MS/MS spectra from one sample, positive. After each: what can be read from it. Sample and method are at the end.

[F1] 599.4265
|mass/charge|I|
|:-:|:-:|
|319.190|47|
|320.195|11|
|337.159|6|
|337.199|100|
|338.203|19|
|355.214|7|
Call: Tentative formulas, best first: C32H59N2O8+ (100% of fragment height). It comes off at 8.5 min.

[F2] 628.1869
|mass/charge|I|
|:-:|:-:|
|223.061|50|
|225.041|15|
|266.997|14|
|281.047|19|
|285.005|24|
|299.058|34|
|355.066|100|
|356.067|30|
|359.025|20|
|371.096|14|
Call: Likely siloxane background ion. Estimated probability 0.95. It comes off at 9.4 min.

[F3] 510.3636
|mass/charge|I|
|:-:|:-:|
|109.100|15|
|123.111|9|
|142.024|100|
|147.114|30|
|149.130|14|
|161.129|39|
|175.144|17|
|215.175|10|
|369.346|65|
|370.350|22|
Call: Neutral losses: C2H8NO4P to 369.346. It comes off at 8.1 min.

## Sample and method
Source: Mus musculus
Instrument: maXis
Study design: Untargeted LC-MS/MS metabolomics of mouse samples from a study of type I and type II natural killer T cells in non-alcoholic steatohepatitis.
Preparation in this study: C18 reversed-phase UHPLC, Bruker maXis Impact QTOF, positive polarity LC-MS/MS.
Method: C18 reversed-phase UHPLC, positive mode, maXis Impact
Title: SEED - Role of type I and type II natural killer T (NKT) cells in NASH (Non-alcoholic steatohepatitis)
